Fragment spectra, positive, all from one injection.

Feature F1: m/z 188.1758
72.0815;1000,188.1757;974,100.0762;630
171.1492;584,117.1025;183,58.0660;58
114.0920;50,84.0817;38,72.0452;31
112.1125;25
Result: Likely N8-Acetylspermidine, CC(=O)NCCCCNCCCN or a close isomer (C9H21N3O, [M+H]+). Class: Carboximidic acids and derivatives. Eluted at 21.1 min.
Annotated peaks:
- 188.1757 precursor
- 171.1492 C9H19N2O+
- 117.1025 C5H13N2O+
- 114.0920 C6H12NO+
- 100.0762 C5H10NO+
- 72.0815 C4H10N+
- 58.0660 C3H8N+
Structure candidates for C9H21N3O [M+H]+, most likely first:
- N1-Acetylspermidine, CC(=O)NCCCNCCCCN (0.30)
- N8-Acetylspermidine, CC(=O)NCCCCNCCCN (0.06)
- other (0.64)

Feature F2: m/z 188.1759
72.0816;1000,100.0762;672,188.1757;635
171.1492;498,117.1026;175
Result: Likely N8-Acetylspermidine, CC(=O)NCCCCNCCCN or a close isomer (C9H21N3O, [M+H]+). Class: Carboximidic acids and derivatives. Eluted at 26.2 min.
Annotated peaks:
- 188.1757 precursor
- 171.1492 C9H19N2O+
- 117.1026 C5H13N2O+
- 100.0762 C5H10NO+
- 72.0816 C4H10N+
Structure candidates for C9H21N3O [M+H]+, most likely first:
- N1-Acetylspermidine, CC(=O)NCCCNCCCCN (0.30)
- N8-Acetylspermidine, CC(=O)NCCCCNCCCN (0.06)
- other (0.64)

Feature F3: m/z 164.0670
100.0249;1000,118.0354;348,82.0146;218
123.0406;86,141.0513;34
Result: Probably not a sample metabolite as such: magnesium adduct ion, MgC6H10N3O+. Eluted at 25.5 min.

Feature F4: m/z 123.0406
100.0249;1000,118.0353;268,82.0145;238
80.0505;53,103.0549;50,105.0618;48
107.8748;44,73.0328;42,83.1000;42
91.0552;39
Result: Probably not a sample metabolite as such: magnesium adduct ion, MgC4H7N2O+. Eluted at 17.8 min.

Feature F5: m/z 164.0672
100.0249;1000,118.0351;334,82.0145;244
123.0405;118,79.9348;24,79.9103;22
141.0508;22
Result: Probably not a sample metabolite as such: magnesium adduct ion, MgC6H10N3O+. Eluted at 17.8 min.

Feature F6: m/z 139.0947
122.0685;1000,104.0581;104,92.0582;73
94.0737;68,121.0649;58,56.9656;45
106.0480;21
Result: Composition C8H12NO+; not identified further. The selected precursor is its M+1 isotope peak. Eluted at 17.6 min.

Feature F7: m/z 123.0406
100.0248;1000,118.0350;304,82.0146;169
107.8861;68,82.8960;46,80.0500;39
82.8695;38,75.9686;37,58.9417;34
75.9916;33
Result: Probably not a sample metabolite as such: magnesium adduct ion, MgC4H7N2O+. Eluted at 22.9 min.

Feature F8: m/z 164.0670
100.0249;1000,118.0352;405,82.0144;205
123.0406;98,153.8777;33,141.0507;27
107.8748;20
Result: Probably not a sample metabolite as such: magnesium adduct ion, MgC6H10N3O+. Eluted at 26.8 min.

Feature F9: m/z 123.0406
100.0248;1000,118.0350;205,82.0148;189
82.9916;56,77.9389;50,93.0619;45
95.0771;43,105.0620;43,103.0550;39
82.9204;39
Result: Probably not a sample metabolite as such: magnesium adduct ion, MgC4H7N2O+. Eluted at 16.5 min.

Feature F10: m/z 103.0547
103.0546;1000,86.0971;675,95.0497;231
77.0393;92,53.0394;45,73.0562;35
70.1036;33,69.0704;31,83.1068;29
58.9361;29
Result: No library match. Formula: undetermined. Low-mass fragments fit 77.0393 C6H5+. Eluted at 16.6 min.

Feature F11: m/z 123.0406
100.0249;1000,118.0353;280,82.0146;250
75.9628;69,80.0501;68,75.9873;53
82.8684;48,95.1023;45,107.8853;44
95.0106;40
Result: Probably not a sample metabolite as such: magnesium adduct ion, MgC4H7N2O+. Eluted at 29.3 min.

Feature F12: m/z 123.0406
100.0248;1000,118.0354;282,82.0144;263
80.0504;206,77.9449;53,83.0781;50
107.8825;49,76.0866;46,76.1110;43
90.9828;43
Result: Probably not a sample metabolite as such: magnesium adduct ion, MgC4H7N2O+. Eluted at 20.3 min.

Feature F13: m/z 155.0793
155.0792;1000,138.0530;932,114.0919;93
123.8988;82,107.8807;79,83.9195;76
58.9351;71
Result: C5H12N2NaO2+; most likely C5H12N2O2 as [M+Na]+. No structure assigned. Eluted at 17.5 min.
Annotated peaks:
- 155.0792 precursor
- 138.0530 C5H9NNaO2+
Structure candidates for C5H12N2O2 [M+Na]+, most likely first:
- Ornithine, NCCCC(N)C(=O)O (0.13)
- other (0.87)

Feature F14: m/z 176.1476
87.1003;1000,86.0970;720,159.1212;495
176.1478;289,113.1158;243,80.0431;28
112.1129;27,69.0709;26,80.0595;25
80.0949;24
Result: Composition C8H19N2O2+; not identified further. The selected precursor is its M+1 isotope peak. Eluted at 18.3 min.

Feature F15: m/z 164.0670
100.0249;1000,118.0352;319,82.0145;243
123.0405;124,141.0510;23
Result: Probably not a sample metabolite as such: magnesium adduct ion, MgC6H10N3O+. Eluted at 22.9 min.

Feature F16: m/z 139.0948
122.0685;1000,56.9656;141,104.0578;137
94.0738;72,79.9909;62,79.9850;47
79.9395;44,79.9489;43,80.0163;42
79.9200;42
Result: Composition C8H12NO+; not identified further. The selected precursor is its M+1 isotope peak. The spectrum may be mixed. Eluted at 16.3 min.

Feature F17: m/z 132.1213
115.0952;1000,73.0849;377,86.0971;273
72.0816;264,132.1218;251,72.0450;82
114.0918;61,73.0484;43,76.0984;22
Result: Composition C6H15N2O+; not identified further. The selected precursor is its M+1 isotope peak. Eluted at 15.5 min.

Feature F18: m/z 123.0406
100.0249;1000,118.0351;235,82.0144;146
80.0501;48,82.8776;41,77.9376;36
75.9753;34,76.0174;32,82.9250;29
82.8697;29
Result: Probably not a sample metabolite as such: magnesium adduct ion, MgC4H7N2O+. Eluted at 24.2 min.

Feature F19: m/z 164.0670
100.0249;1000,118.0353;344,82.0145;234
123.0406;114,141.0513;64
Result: Probably not a sample metabolite as such: magnesium adduct ion, MgC6H10N3O+. Eluted at 20.3 min.

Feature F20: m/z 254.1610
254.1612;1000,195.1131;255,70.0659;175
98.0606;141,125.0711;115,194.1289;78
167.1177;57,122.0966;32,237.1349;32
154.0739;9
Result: Tentatively Verpacamide A, NC(N)=NCCCC1NC(=O)C2CCCN2C1=O or a related isomer (C11H19N5O2, [M+H]+). Class: Carboxylic acids and derivatives. Eluted at 17.0 min.
Annotated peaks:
- 254.1612 precursor
- 237.1349 C11H17N4O2+
- 195.1131 C10H15N2O2+
- 194.1289 C10H16N3O+
- 167.1177 C9H15N2O+
- 125.0711 C6H9N2O+
- 122.0966 C8H12N+
- 98.0606 C5H8NO+
- 70.0659 C4H8N+
Structure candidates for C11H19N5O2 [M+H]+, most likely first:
- Verpacamide A, NC(N)=NCCCC1NC(=O)C2CCCN2C1=O (0.38)
- other (0.62)

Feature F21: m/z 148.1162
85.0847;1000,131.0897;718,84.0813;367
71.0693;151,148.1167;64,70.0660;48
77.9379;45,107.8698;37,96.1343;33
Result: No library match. Formula: undetermined. Losses from the precursor: NH3 to 131.0897. Eluted at 19.1 min.

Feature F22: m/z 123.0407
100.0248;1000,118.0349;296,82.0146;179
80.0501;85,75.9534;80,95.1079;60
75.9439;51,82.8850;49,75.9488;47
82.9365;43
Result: Probably not a sample metabolite as such: magnesium adduct ion, MgC4H7N2O+. Eluted at 26.7 min.

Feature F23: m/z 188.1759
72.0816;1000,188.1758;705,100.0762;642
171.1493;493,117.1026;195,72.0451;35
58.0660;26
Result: Likely N8-Acetylspermidine, CC(=O)NCCCCNCCCN or a close isomer (C9H21N3O, [M+H]+). Class: Carboximidic acids and derivatives. Eluted at 22.4 min.
Annotated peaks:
- 188.1758 precursor
- 171.1493 C9H19N2O+
- 117.1026 C5H13N2O+
- 100.0762 C5H10NO+
- 72.0816 C4H10N+
Structure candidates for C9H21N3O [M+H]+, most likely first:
- N1-Acetylspermidine, CC(=O)NCCCNCCCCN (0.30)
- N8-Acetylspermidine, CC(=O)NCCCCNCCCN (0.06)
- other (0.64)

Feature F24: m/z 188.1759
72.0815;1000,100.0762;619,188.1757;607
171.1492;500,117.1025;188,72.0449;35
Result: Likely N8-Acetylspermidine, CC(=O)NCCCCNCCCN or a close isomer (C9H21N3O, [M+H]+). Class: Carboximidic acids and derivatives. Eluted at 23.6 min.
Annotated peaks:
- 188.1757 precursor
- 171.1492 C9H19N2O+
- 117.1025 C5H13N2O+
- 100.0762 C5H10NO+
- 72.0815 C4H10N+
Structure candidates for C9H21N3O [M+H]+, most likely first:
- N1-Acetylspermidine, CC(=O)NCCCNCCCCN (0.30)
- N8-Acetylspermidine, CC(=O)NCCCCNCCCN (0.06)
- other (0.64)

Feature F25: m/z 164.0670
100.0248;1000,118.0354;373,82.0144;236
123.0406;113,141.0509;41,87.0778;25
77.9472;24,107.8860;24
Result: Probably not a sample metabolite as such: magnesium adduct ion, MgC6H10N3O+. Eluted at 28.0 min.

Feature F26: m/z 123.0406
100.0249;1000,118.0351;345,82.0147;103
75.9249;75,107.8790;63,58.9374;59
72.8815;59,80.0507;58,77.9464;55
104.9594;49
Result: Probably not a sample metabolite as such: magnesium adduct ion, MgC4H7N2O+. Eluted at 28.0 min.

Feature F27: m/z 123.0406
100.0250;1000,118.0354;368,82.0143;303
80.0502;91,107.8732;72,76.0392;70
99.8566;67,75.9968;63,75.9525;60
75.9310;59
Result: Probably not a sample metabolite as such: magnesium adduct ion, MgC4H7N2O+. Eluted at 25.5 min.

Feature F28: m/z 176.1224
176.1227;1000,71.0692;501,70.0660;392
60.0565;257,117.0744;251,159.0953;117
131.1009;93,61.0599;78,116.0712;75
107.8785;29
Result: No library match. Formula: undetermined. Losses from the precursor: NH3 to 159.0953, CH3NO to 131.1009. Eluted at 20.2 min.

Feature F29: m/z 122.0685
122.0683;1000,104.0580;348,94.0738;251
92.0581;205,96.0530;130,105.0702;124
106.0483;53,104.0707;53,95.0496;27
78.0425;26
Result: Tentative composition C8H9O+. The selected precursor is its M+1 isotope peak. Eluted at 16.3 min.

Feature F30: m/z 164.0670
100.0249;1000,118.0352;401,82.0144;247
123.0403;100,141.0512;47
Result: Probably not a sample metabolite as such: magnesium adduct ion, MgC6H10N3O+. Eluted at 24.2 min.

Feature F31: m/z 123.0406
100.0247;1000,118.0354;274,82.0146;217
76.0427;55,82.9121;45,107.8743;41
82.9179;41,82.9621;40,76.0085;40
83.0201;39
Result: Probably not a sample metabolite as such: magnesium adduct ion, MgC4H7N2O+. Eluted at 21.6 min.

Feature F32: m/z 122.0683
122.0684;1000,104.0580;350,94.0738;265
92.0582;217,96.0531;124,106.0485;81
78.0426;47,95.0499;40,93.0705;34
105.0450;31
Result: Composition C8H9O+; not identified further. The selected precursor is its M+1 isotope peak. Eluted at 17.6 min.

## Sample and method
Organism: Homo sapiens
MS platform: Thermo Q Exactive HF hybrid Orbitrap
Material: feces
Clinical group: peanut allergic
Time: infancy
Sample metadata: chromatography: HILIC; SeQuant ZIC-pHILIC (150 x 2.1 mm,5um); allergic infant: Allergic infant
Study: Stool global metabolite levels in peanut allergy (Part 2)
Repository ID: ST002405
